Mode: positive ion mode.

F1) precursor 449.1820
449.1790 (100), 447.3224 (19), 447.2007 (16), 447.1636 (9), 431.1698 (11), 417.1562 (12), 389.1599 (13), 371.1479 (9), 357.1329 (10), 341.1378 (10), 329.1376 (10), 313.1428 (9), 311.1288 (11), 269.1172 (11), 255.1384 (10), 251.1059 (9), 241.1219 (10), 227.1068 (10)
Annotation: C23H29O9+; most likely C23H28O9 as [M+H]+. No structure assigned. Confidence 0.83. Observed at 7.6 min.
Fragment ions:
449.1790 = C23H29O9+ precursor
431.1698 = C23H27O8+ loss of H2O
417.1562 = C22H25O8+ loss of CH4O
389.1599 = C21H25O7+ loss of C2H4O2
371.1479 = C21H23O6+ loss of C2H6O3
357.1329 = C20H21O6+ loss of C3H8O3
341.1378 = C20H21O5+
329.1376 = C19H21O5+
313.1428 = C19H21O4+
311.1288 = C19H19O4+
269.1172 = C17H17O3+
255.1384 = C17H19O2+
251.1059 = C17H15O2+
241.1219 = C16H17O2+
227.1068 = C15H15O2+

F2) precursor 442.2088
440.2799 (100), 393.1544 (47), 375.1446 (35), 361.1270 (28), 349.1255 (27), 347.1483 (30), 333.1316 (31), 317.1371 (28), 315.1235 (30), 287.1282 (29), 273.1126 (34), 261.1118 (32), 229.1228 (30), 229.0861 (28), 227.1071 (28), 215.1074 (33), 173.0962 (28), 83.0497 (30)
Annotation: Tentative composition C21H32NO9+. Confidence 0.72. Observed at 7.5 min.
Fragment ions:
393.1544 = C20H25O8+ loss of CH7NO
375.1446 = C20H23O7+ loss of CH9NO2
361.1270 = C19H21O7+ loss of C2H11NO2
347.1483 = C19H23O6+ loss of C2H9NO3
315.1235 = C18H19O5+
261.1118 = C15H17O4+
229.1228 = C15H17O2+
229.0861 = C14H13O3+
227.1071 = C15H15O2+
215.1074 = C14H15O2+
173.0962 = C12H13O+
83.0497 = C5H7O+

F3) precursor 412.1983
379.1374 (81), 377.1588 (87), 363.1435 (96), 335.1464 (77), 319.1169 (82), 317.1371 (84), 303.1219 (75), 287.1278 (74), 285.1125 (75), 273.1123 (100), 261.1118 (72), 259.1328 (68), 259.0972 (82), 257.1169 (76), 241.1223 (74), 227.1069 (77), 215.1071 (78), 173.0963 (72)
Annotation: Tentative composition C20H30NO8+. Confidence 0.59. Observed at 7.5 min.
Fragment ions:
377.1588 = C20H25O7+ loss of H2O + NH3
363.1435 = C19H23O7+ loss of CH7NO
319.1169 = C17H19O6+ loss of C3H11NO2
317.1371 = C18H21O5+ loss of C2H9NO3
303.1219 = C17H19O5+
287.1278 = C17H19O4+
285.1125 = C17H17O4+
261.1118 = C15H17O4+
259.1328 = C16H19O3+
215.1071 = C14H15O2+
173.0963 = C12H13O+

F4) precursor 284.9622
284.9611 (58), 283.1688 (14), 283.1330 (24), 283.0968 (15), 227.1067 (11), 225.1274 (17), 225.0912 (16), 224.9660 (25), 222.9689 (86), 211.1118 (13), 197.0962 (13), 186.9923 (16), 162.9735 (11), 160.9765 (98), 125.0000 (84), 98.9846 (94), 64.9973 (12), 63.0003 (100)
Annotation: [M+H]+ of C6H12Cl3O4P; best candidate, uncertain: Tris(2-chloroethyl) phosphate, O=P(OCCCl)(OCCCl)OCCCl. Confidence 0.69. Observed at 7.4 min.
Candidates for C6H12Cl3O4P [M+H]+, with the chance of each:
Tris(2-chloroethyl) phosphate, O=P(OCCCl)(OCCCl)OCCCl, p=0.69
something else, p=0.31

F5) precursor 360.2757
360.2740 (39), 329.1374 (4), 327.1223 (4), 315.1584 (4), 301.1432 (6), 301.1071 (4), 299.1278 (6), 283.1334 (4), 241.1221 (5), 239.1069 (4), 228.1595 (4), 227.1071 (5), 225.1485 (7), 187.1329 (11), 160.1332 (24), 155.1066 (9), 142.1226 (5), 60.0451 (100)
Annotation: C19H38NO5+; most likely C19H37NO5 as [M+H]+. No structure assigned. Confidence 0.72. Observed at 7.4 min.
Fragment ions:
360.2740 = C19H38NO5+ precursor
187.1329 = C10H19O3+
160.1332 = C8H18NO2+
155.1066 = C9H15O2+
142.1226 = C8H16NO+
60.0451 = C2H6NO+

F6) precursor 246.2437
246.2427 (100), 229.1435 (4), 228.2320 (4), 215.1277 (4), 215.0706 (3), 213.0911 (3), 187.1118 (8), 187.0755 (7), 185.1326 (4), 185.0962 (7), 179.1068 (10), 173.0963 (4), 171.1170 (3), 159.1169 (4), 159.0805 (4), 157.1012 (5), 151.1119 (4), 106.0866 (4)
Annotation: Tentative composition C14H32NO2+. Observed at 7.5 min.

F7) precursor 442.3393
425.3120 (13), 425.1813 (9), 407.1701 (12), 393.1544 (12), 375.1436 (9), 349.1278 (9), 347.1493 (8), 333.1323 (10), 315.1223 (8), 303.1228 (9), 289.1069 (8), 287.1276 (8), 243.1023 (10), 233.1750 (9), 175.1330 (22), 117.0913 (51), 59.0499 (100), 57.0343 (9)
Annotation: [M+NH4]+ of C21H44O8, probably PPG (7), CC(O)COC(C)COC(C)COC(C)COC(C)COC(C)COC(C)CO. Confidence 0.83. Observed at 7.3 min.
Candidates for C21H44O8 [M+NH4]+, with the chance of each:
PPG (7), CC(O)COC(C)COC(C)COC(C)COC(C)COC(C)COC(C)CO, p=0.83
something else, p=0.17
Fragment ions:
425.3120 = C21H45O8+ loss of NH3
233.1750 = C12H25O4+
175.1330 = C9H19O3+
117.0913 = C6H13O2+
59.0499 = C3H7O+
57.0343 = C3H5O+

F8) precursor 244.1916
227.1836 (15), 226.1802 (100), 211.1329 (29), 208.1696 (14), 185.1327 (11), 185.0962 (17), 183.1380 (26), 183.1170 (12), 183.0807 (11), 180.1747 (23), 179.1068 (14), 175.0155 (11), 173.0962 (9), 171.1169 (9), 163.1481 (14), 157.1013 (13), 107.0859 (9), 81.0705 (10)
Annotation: C13H26NO3+; most likely C13H25NO3 as [M+H]+. No structure assigned. Confidence 0.84. Observed at 7.3 min.
Candidates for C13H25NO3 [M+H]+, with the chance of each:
N-Undecanoylglycine, CCCCCCCCCCC(=O)NCC(=O)O, p=0.34
something else, p=0.66
Fragment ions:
226.1802 = C13H24NO2+ loss of H2O
208.1696 = C13H22NO+ loss of 2 H2O
183.1380 = C11H19O2+ loss of C2H7NO
180.1747 = C12H22N+ loss of CH2O2 + H2O
163.1481 = C12H19+ loss of CH7NO3
107.0859 = C8H11+
81.0705 = C6H9+

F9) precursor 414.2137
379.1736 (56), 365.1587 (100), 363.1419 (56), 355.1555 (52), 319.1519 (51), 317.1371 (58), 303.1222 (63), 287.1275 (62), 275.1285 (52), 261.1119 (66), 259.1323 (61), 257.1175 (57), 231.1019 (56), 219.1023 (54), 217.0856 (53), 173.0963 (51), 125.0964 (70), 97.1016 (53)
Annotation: Tentative composition C20H32NO8+. Confidence 0.81. Observed at 7.6 min.
Fragment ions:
379.1736 = C20H27O7+ loss of H2O + NH3
365.1587 = C19H25O7+ loss of CH7NO
317.1371 = C18H21O5+ loss of C2H11NO3
303.1222 = C17H19O5+
287.1275 = C17H19O4+
219.1023 = C13H15O3+
217.0856 = C13H13O3+
173.0963 = C12H13O+
125.0964 = C8H13O+
97.1016 = C7H13+

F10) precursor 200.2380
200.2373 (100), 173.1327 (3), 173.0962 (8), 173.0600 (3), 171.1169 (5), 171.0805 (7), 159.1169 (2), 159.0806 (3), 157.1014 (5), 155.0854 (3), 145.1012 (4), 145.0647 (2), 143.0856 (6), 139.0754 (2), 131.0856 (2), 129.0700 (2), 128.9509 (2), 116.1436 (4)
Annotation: Tentative composition C13H30N+. Observed at 7.5 min.

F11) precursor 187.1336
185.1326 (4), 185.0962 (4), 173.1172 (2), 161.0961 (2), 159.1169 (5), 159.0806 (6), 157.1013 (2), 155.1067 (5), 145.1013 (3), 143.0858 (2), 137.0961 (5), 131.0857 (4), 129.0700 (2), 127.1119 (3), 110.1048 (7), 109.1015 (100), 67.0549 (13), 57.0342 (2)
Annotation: C10H19O3+; most likely C10H18O3 as [M+H]+. No structure assigned. Confidence 0.87. Observed at 7.5 min.
Fragment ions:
155.1067 = C9H15O2+ loss of CH4O
137.0961 = C9H13O+ loss of CH6O2
109.1015 = C8H13+ loss of C2H6O3
67.0549 = C5H7+

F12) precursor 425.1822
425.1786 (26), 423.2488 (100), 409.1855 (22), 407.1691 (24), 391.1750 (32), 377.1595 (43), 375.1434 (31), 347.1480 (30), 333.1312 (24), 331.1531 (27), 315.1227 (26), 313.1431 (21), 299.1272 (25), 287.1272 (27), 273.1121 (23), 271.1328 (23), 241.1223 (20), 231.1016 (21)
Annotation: C21H29O9+; most likely C21H28O9 as [M+H]+. No structure assigned. Confidence 0.84. Observed at 7.6 min.
Fragment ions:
425.1786 = C21H29O9+ precursor
407.1691 = C21H27O8+ loss of H2O
377.1595 = C20H25O7+ loss of CH4O2
375.1434 = C20H23O7+ loss of CH6O2
347.1480 = C19H23O6+ loss of C2H6O3
331.1531 = C19H23O5+ loss of C2H6O4
315.1227 = C18H19O5+
313.1431 = C19H21O4+
299.1272 = C18H19O4+
287.1272 = C17H19O4+
273.1121 = C16H17O4+
271.1328 = C17H19O3+
241.1223 = C16H17O2+
231.1016 = C14H15O3+

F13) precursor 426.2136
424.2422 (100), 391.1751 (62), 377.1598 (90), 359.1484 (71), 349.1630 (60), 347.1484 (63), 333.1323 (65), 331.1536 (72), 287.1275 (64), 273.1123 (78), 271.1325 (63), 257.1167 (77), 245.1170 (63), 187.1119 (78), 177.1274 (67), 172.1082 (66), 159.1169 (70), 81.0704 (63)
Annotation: Tentative composition C21H32NO8+. Confidence 0.57. Observed at 7.6 min.
Fragment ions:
391.1751 = C21H27O7+ loss of H2O + NH3
377.1598 = C20H25O7+ loss of CH7NO
359.1484 = C20H23O6+ loss of CH9NO2
347.1484 = C19H23O6+ loss of C2H9NO2
333.1323 = C18H21O6+ loss of C3H11NO2
331.1536 = C19H23O5+ loss of C2H9NO3
245.1170 = C15H17O3+
187.1119 = C13H15O+
177.1274 = C12H17O+
159.1169 = C12H15+
81.0704 = C6H9+

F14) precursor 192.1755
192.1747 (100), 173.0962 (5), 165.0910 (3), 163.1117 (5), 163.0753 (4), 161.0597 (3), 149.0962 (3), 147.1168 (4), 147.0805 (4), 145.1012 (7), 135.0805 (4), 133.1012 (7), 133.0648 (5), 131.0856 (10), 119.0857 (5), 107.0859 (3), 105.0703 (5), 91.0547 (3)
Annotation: Tentative composition C13H22N+. Observed at 7.1 min.

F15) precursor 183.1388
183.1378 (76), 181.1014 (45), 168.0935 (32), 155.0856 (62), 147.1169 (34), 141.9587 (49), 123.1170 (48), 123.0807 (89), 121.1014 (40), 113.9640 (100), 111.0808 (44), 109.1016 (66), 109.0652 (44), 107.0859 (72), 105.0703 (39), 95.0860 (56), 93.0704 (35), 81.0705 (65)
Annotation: The ion is C11H19O2+. Confidence 1.00. Observed at 7.4 min.
Candidates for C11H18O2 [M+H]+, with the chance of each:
6-(3-hexenyl)tetrahydro-2H-pyran-2-one, CCC=CCCC1CCCC(=O)O1, p=0.23
Phomotenone, CCCC(O)C1=C(C)C(=O)CC1C, p=0.05
5,5-dimethyl-1,3,4,4a,6,7-hexahydroisochromen-3-ol, CC1(C)CCC=C2COC(O)CC21, p=0.03
something else, p=0.69
Fragment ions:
183.1378 = C11H19O2+ precursor
147.1169 = C11H15+ loss of 2 H2O
123.1170 = C9H15+ loss of C2H4O2
123.0807 = C8H11O+ loss of C3H8O
121.1014 = C9H13+ loss of C2H6O2
111.0808 = C7H11O+ loss of C4H8O
109.1016 = C8H13+ loss of C3H6O2
109.0652 = C7H9O+ loss of C4H10O
107.0859 = C8H11+ loss of C3H8O2
105.0703 = C8H9+ loss of C3H10O2
95.0860 = C7H11+ loss of C4H8O2
93.0704 = C7H9+ loss of C4H10O2
81.0705 = C6H9+

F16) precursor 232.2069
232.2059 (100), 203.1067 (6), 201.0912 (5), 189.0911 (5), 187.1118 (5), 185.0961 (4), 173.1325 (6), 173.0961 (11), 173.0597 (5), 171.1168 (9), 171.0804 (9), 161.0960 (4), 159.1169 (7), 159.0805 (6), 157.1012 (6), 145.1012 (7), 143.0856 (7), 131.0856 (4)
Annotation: Neutral losses: C3H9N to 173.1325. Fragments with one fitting formula: 173.1325 C13H17+, 159.1169 C12H15+, 145.1012 C11H13+, 131.0856 C10H11+. No confident formula. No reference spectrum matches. Observed at 7.4 min.

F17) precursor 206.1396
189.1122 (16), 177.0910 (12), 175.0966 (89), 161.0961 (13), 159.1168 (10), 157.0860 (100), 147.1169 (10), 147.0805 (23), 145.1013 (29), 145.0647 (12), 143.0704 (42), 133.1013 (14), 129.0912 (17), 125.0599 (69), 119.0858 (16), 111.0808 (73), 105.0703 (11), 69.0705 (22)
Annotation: C9H20NO4+; most likely C9H16O4 as [M+NH4]+. No structure assigned. Confidence 0.89. Observed at 7.1 min.
Candidates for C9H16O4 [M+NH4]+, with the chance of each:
Dimethyl pimelate, COC(=O)CCCCCC(=O)OC, p=0.07
Azelaic acid, O=C(O)CCCCCCCC(=O)O, p=0.04
dimethyl 2-butylpropanedioate, CCCCC(C(=O)OC)C(=O)OC, p=0.03
something else, p=0.86
Fragment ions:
189.1122 = C9H17O4+ loss of NH3
175.0966 = C8H15O4+ loss of CH5N
157.0860 = C8H13O3+ loss of CH7NO
143.0704 = C7H11O3+ loss of C2H9NO
129.0912 = C7H13O2+ loss of C2H7NO2
125.0599 = C7H9O2+ loss of C2H11NO2
111.0808 = C7H11O+ loss of C2H9NO3
105.0703 = C8H9+
69.0705 = C5H9+

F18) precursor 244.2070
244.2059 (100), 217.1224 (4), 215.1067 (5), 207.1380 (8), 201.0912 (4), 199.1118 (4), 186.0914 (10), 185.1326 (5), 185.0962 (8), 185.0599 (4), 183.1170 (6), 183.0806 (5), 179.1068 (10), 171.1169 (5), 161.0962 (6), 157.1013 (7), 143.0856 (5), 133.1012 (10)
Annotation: Neutral losses: C3H9N to 185.1326. Fragments with one fitting formula: 171.1169 C13H15+, 157.1013 C12H13+, 143.0856 C11H11+, 133.1012 C10H13+. No confident formula. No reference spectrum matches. Observed at 7.3 min.

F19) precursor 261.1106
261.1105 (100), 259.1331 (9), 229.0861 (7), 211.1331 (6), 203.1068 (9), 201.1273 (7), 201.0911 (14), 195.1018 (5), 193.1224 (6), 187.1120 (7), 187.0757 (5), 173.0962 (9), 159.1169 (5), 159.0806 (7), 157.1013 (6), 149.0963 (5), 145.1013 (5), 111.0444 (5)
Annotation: C13H18NaO4+; most likely C13H18O4 as [M+Na]+. No structure assigned. Confidence 0.84. Observed at 7.6 min.
Fragment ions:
261.1105 = C13H18NaO4+ precursor
203.1068 = C13H15O2+ loss of H3NaO2
201.0911 = C13H13O2+ loss of H5NaO2
195.1018 = C11H15O3+ loss of C2H3NaO
193.1224 = C12H17O2+ loss of CHNaO2
187.1120 = C13H15O+ loss of H3NaO3
187.0757 = C12H11O2+ loss of CH7NaO2
173.0962 = C12H13O+ loss of CH5NaO3
159.1169 = C12H15+
159.0806 = C11H11O+
157.1013 = C12H13+
149.0963 = C10H13O+
145.1013 = C11H13+
111.0444 = C6H7O2+

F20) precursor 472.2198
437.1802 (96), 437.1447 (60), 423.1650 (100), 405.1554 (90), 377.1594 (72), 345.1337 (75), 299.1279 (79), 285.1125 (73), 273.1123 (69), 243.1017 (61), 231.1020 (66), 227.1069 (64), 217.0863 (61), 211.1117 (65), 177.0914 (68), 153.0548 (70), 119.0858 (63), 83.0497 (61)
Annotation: Tentative composition C22H34NO10+. Confidence 0.57. Observed at 7.2 min.
Fragment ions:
437.1802 = C22H29O9+ loss of H2O + NH3
423.1650 = C21H27O9+ loss of CH7NO
405.1554 = C21H25O8+ loss of CH9NO2
377.1594 = C20H25O7+ loss of C2H9NO3
345.1337 = C19H21O6+
243.1017 = C15H15O3+
231.1020 = C14H15O3+
227.1069 = C15H15O2+
217.0863 = C13H13O3+
211.1117 = C15H15O+
177.0914 = C11H13O2+
153.0548 = C8H9O3+
119.0858 = C9H11+
83.0497 = C5H7O+

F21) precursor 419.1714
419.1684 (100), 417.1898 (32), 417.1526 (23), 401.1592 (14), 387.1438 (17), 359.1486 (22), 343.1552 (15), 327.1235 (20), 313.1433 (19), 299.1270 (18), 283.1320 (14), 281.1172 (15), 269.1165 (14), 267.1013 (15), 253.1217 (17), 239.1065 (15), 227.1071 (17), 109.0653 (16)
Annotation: C22H27O8+; most likely C22H26O8 as [M+H]+. No structure assigned. Confidence 0.83. Observed at 7.2 min.
Fragment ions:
419.1684 = C22H27O8+ precursor
401.1592 = C22H25O7+ loss of H2O
387.1438 = C21H23O7+ loss of CH4O
359.1486 = C20H23O6+ loss of C2H4O2
343.1552 = C20H23O5+ loss of C2H4O3
327.1235 = C19H19O5+ loss of C3H8O3
313.1433 = C19H21O4+
299.1270 = C18H19O4+
283.1320 = C18H19O3+
281.1172 = C18H17O3+
269.1165 = C17H17O3+
267.1013 = C17H15O3+
253.1217 = C17H17O2+
239.1065 = C16H15O2+
227.1071 = C15H15O2+
109.0653 = C7H9O+

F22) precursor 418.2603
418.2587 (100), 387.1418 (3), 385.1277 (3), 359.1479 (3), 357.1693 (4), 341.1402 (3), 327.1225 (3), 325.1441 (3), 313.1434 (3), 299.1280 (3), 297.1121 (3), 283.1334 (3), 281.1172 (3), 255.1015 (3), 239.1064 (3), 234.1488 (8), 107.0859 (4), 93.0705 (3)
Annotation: Tentative composition C24H36NO5+. Observed at 7.5 min.

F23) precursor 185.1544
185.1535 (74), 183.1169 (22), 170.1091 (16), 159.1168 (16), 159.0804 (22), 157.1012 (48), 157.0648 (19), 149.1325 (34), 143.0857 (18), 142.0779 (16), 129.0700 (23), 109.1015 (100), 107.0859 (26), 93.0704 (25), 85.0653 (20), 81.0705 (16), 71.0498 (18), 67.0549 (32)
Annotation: C11H21O2+; most likely C11H20O2 as [M+H]+. No structure assigned. Confidence 0.88. Observed at 7.6 min.
Fragment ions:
185.1535 = C11H21O2+ precursor
149.1325 = C11H17+ loss of 2 H2O
109.1015 = C8H13+ loss of C3H8O2
107.0859 = C8H11+ loss of C3H10O2
93.0704 = C7H9+ loss of C4H12O2
85.0653 = C5H9O+
81.0705 = C6H9+
71.0498 = C4H7O+
67.0549 = C5H7+

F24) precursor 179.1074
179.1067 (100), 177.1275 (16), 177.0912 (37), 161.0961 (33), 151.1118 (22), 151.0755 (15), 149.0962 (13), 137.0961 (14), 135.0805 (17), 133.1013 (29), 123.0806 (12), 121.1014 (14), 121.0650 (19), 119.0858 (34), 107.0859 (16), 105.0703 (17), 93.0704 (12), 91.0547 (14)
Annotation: The ion is C11H15O2+. Confidence 1.00. Observed at 7.2 min.
Fragment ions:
179.1067 = C11H15O2+ precursor
161.0961 = C11H13O+ loss of H2O
151.1118 = C10H15O+ loss of CO
151.0755 = C9H11O2+ loss of C2H4
149.0962 = C10H13O+ loss of CH2O
137.0961 = C9H13O+ loss of C2H2O
135.0805 = C9H11O+ loss of C2H4O
133.1013 = C10H13+ loss of CH2O2
123.0806 = C8H11O+ loss of C3H4O
121.1014 = C9H13+ loss of C2H2O2
121.0650 = C8H9O+ loss of C3H6O
119.0858 = C9H11+ loss of C2H4O2
107.0859 = C8H11+ loss of C3H4O2
105.0703 = C8H9+ loss of C3H6O2
93.0704 = C7H9+ loss of C4H6O2
91.0547 = C7H7+ loss of C4H8O2

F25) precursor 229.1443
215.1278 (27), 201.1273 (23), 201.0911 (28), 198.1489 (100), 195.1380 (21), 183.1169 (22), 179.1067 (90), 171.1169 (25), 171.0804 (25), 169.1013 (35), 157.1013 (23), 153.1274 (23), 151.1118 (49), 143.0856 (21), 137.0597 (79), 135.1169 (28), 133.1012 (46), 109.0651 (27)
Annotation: C12H21O4+; most likely C12H20O4 as [M+H]+. No structure assigned. Observed at 7.5 min.

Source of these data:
Listed for the study as a whole: Synechococcus, environmental samples
Acquired on: Q Exactive HF-X
Preparation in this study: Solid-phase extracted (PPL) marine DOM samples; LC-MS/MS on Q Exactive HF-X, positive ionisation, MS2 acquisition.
Method: positive mode, MS2, Q Exactive HF-X
Study: DOM Interlab-LCMS 2021 - lab 18
